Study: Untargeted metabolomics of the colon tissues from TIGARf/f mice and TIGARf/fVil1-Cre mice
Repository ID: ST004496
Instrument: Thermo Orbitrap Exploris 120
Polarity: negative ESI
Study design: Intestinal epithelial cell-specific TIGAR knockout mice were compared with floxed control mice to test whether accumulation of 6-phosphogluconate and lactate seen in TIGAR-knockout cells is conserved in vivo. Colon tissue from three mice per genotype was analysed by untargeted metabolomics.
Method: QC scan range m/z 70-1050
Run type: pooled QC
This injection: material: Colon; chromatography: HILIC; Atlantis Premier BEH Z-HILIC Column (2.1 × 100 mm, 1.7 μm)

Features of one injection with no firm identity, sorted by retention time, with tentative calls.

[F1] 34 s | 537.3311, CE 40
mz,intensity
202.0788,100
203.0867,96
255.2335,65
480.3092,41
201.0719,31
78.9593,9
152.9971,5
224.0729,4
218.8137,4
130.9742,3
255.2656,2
Candidate ion formulas, none certain: C25H50N2O8P- 0.21.

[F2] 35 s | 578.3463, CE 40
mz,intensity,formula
202.0788,100,
279.2332,92,C18H31O2-
203.0869,83,
504.3105,50,C25H47NO7P- (C3H6O2 lost)
59.0140,27,C2H3O2-
201.0726,24,
78.9592,10,O3P-
224.0699,6,C7H15NO5P-
59.0107,6,
61.9885,4,
168.0428,4,C4H11NO4P-
567.8157,3,
447.8456,3,
Tentative composition C28H53NO9P-. (p = 0.83)

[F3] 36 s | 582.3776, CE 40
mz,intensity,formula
283.2649,100,C18H35O2-
508.3412,59,C25H51NO7P- (C3H6O2 lost)
203.0870,24,
202.0788,23,
59.0140,23,C2H3O2-
78.9592,16,O3P-
201.0715,9,
224.0703,7,C7H15NO5P-
168.0445,3,
508.2434,2,
61.9886,1,
Probably LPC 18:0, C26H54NO7P, as [M+CH3COO]-. (p = 0.79)

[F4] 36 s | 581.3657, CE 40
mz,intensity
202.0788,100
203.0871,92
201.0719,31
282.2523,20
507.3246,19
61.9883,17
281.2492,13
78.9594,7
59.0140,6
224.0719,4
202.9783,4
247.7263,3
Composition C28H55NO9P-; not identified further. What was isolated is the M+1 isotope of that ion. (p = 0.96)

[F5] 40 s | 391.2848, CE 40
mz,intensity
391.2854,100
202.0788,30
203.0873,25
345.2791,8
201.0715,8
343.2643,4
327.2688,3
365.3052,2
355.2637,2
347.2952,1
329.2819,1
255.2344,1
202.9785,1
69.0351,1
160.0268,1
Composition C24H39O4-; not identified further.

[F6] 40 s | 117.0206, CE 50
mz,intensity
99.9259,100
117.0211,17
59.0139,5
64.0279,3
Likely inorganic or metal-containing ion. This scan alone may not settle the call. (p = 0.78) The spectrum may be mixed.

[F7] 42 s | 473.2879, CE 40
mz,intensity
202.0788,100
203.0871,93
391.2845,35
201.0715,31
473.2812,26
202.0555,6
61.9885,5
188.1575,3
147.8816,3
Unknown.

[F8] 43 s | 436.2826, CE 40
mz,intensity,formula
202.0788,100,
203.0871,86,
201.0715,33,
78.9591,23,O3P-
436.2828,18,precursor
239.2378,10,C16H31O-
140.0123,9,C2H7NO4P-
196.0379,7,C5H11NO5P-
432.4940,3,
Tentatively the lipid LPE O-16:1 (C21H44NO6P, [M-H]-). (p = 0.60)

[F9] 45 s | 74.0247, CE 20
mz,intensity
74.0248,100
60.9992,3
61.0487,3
Tentative composition C2H4NO2-. Possibly formed in the source.

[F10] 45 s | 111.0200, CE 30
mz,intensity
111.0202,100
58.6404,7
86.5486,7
Composition C4H3N2O2-; not identified further. This scan alone may not settle the call.

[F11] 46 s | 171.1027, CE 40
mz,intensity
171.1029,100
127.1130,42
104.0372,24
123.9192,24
C9H15O3-; most likely C9H16O3 as [M-H]-. No structure assigned.

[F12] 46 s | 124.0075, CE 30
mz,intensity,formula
124.0076,100,precursor
79.9578,31,
96.9818,17,
59.0140,17,C2H3O2- (H3NOS lost)
C2H6NO3S-; most likely C2H7NO3S as [M-H]-. No structure assigned. (p = 0.89) The spectrum may be mixed.
Ranked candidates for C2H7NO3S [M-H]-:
- Taurine, NCCS(=O)(=O)O 0.49
- dimethylsulfamic acid, CN(C)S(=O)(=O)O 0.05
- N-hydroxyethanesulfonimidic acid, CCS(=O)(O)=NO 0.03
- 1-aminoethanesulfonic acid, CC(N)S(=O)(=O)O 0.03
- none of these 0.40

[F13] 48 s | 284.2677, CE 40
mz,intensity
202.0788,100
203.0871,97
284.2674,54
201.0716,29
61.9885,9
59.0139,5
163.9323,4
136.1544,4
Composition C18H35O2-; not identified further. What was isolated is the M+1 isotope of that ion.

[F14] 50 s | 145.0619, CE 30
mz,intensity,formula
66.0098,100,
61.9885,61,
145.0619,49,precursor
71.0501,49,C4H7O- (CH2N2O2 lost)
101.0721,44,C4H9N2O- (CO2 lost)
Composition C5H9N2O3-; not identified further. (p = 0.99) The spectrum may be mixed.

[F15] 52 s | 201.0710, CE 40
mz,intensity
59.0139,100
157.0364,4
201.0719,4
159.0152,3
Tentative composition C16H9-. Possibly formed in the source. Much of the strong signal is not assigned to this ion. The spectrum may be mixed.
